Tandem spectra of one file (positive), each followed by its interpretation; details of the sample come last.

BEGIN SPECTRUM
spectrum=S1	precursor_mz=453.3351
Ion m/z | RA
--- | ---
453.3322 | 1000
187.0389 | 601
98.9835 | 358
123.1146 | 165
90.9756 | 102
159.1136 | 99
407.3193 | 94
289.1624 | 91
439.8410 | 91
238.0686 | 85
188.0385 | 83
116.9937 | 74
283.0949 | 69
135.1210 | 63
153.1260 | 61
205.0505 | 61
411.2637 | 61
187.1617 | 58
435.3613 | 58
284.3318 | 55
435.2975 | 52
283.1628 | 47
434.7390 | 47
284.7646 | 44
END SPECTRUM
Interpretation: Composition C30H45O3+; not identified further. This scan alone may not settle the call. Retention 551 s.

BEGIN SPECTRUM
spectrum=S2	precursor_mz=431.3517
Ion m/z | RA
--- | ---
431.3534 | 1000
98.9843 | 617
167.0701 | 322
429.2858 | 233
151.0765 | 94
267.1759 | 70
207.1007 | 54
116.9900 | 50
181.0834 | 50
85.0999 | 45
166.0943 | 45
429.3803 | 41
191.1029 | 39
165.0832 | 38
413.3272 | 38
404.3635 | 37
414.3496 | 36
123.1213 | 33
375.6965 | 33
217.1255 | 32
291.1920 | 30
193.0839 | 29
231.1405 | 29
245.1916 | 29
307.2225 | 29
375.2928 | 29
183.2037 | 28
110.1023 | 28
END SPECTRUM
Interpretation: Ion formula probably C28H47O3+. Retention 552 s.

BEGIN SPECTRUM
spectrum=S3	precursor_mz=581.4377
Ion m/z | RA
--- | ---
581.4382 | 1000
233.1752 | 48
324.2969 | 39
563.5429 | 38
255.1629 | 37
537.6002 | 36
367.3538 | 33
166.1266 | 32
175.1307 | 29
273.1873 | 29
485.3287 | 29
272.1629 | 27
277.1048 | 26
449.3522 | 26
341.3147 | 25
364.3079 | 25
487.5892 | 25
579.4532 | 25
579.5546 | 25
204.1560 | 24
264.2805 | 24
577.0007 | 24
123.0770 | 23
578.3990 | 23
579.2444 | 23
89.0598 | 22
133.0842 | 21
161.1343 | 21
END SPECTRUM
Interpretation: Ion formula probably C32H62NaO7+. This scan alone may not settle the call. Retention 552 s.

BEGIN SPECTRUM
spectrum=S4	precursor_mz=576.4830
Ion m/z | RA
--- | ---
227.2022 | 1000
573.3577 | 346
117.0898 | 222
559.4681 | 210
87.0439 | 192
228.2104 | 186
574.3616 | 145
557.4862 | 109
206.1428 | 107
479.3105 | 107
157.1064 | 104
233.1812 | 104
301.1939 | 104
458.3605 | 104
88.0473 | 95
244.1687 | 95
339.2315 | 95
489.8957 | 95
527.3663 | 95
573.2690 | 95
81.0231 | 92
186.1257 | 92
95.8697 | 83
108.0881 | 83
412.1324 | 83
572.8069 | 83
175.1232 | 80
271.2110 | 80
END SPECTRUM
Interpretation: Ion formula probably C32H66NO7+. This scan alone may not settle the call. Retention 553 s.

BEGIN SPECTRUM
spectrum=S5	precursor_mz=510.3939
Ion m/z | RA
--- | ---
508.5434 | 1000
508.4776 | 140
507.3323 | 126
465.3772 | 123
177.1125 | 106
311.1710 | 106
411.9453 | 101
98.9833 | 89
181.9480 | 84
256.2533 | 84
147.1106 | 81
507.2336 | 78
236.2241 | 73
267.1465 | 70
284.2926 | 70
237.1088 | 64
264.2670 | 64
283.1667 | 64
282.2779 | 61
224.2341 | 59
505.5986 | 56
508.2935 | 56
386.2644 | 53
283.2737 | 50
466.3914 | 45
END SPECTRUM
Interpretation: Ion formula probably C26H57NO6P+. This scan alone may not settle the call. Some main peaks are unassigned, so the spectrum may be mixed. Retention 560 s.

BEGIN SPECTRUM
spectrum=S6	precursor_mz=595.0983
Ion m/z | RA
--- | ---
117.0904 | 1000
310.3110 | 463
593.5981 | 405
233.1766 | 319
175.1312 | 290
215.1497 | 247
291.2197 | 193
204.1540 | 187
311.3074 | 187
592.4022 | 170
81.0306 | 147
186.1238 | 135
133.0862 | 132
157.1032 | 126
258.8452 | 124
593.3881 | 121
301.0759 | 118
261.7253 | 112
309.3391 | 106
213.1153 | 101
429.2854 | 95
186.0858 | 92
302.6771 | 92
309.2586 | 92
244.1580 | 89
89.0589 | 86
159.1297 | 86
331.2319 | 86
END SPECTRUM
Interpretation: By mass alone: 89.0589 C4H9O2+. Formula: undetermined. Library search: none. Retention 562 s.

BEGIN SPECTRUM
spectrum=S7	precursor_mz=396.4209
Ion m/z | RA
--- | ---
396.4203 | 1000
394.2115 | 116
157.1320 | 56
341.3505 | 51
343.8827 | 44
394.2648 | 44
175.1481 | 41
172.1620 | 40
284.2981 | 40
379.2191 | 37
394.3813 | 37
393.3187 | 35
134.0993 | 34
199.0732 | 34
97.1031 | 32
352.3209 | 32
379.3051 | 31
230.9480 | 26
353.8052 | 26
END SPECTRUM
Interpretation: Ion formula probably C26H54NO+. This scan alone may not settle the call. Retention 563 s.

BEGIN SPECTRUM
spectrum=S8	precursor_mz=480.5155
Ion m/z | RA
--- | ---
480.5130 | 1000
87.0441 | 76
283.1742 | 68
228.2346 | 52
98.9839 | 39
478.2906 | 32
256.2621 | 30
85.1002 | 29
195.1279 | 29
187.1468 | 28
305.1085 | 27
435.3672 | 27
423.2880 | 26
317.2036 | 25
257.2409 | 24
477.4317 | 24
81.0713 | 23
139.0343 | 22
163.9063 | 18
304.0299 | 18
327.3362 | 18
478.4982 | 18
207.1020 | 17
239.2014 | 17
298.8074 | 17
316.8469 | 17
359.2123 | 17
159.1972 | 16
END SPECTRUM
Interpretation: Ion formula probably C32H66NO+. This scan alone may not settle the call. Retention 565 s.

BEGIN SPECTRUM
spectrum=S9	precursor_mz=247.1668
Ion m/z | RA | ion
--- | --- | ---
124.0866 | 1000 | C6H10N3+
247.1654 | 270 | precursor
214.8784 | 141 | 
125.0908 | 113 | 
148.0845 | 72 | 
232.8951 | 72 | 
80.9471 | 69 | 
END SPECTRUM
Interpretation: Ion formula probably C12H19N6+. This scan alone may not settle the call. Retention 579 s.

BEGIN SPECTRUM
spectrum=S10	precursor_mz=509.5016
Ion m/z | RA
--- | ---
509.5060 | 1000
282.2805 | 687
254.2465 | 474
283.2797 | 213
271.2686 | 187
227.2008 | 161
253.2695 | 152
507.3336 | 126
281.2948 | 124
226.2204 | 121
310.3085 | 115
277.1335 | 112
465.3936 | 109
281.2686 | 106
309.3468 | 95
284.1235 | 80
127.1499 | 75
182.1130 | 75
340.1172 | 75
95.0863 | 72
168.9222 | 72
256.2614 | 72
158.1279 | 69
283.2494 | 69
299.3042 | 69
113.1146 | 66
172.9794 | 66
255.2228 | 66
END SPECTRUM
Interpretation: Ion formula probably C32H65N2O2+. This scan alone may not settle the call. Retention 581 s.

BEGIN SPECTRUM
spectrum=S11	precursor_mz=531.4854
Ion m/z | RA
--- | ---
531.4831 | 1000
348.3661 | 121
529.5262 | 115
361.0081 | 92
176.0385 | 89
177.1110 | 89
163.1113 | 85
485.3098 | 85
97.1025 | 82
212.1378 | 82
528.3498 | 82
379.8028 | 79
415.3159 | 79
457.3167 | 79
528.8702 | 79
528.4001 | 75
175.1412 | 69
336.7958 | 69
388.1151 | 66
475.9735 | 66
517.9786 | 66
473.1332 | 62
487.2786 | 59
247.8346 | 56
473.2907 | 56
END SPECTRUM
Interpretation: Composition C32H64N2NaO2+; not identified further. This ion alone may not settle the call. Retention 581 s.

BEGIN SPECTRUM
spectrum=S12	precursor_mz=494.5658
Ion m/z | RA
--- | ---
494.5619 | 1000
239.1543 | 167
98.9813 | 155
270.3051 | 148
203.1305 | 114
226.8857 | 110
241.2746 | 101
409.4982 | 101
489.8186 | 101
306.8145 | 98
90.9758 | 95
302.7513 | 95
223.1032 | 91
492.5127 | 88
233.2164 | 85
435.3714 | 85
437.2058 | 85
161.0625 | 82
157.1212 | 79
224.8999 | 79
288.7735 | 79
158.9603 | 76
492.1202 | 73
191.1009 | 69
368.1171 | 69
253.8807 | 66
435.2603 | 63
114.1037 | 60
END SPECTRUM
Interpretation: Ion formula probably C34H72N+. Retention 588 s.

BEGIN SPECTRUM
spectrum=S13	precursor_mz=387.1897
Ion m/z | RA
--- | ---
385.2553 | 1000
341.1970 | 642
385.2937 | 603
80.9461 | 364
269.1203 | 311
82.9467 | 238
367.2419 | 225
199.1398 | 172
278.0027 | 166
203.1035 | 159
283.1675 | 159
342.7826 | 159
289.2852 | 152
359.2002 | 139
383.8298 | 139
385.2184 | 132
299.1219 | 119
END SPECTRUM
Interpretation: Ion formula probably C21H27N2O5+. This scan alone may not settle the call. Retention 591 s.

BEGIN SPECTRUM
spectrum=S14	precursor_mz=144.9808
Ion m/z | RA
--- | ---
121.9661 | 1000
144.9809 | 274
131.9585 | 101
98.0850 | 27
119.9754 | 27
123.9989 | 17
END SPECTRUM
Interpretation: Ion formula probably C2H7ClO3P+. This scan alone may not settle the call. Some main peaks are unassigned, so the spectrum may be mixed. Retention 594 s.

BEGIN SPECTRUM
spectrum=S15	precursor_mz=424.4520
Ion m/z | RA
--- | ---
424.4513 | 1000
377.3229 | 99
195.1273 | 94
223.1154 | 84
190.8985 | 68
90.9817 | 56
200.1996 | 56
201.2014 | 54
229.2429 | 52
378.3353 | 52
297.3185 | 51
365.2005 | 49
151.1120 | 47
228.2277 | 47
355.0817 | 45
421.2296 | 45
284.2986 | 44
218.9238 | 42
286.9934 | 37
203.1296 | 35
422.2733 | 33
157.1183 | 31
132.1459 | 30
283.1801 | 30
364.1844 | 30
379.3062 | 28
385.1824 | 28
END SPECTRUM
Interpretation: Ion formula probably C28H58NO+. This scan alone may not settle the call. Retention 597 s.

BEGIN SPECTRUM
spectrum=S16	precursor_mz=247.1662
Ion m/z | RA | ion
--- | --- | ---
124.0870 | 1000 | C6H10N3+
247.1675 | 226 | precursor
125.0909 | 140 | 
148.0883 | 102 | 
230.1488 | 80 | 
165.1101 | 62 | 
107.9668 | 54 | 
207.1461 | 46 | 
80.9474 | 38 | 
206.1400 | 32 | 
END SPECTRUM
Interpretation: Composition C12H19N6+; not identified further. This scan alone may not settle the call. Retention 599 s.

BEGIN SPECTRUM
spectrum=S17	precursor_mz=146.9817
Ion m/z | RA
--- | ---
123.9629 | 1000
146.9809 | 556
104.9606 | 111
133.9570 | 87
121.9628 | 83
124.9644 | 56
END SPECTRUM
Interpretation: Likely inorganic or metal-containing ion. Retention 602 s.

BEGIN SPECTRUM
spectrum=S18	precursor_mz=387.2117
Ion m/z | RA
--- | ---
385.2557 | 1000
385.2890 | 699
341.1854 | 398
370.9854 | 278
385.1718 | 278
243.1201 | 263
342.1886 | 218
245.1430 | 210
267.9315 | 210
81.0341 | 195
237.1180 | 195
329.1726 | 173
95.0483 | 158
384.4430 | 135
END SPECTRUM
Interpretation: Neutral losses: CH3NO to 342.1886. By mass alone: 81.0341 C5H5O+. Formula: undetermined. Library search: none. Retention 606 s.

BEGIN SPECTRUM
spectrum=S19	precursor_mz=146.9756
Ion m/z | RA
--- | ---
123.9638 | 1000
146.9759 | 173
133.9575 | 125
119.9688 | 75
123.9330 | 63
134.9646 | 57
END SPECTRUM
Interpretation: Likely inorganic or metal-containing ion. Retention 610 s.

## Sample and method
Organism: Homo sapiens
Instrument: maXis
Study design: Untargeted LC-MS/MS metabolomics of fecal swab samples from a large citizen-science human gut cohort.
Clinical group: unhealthy (not otherwise specified)
Material: feces
Extract: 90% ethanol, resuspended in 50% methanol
Title: AmericanGut3K dataset
Accession: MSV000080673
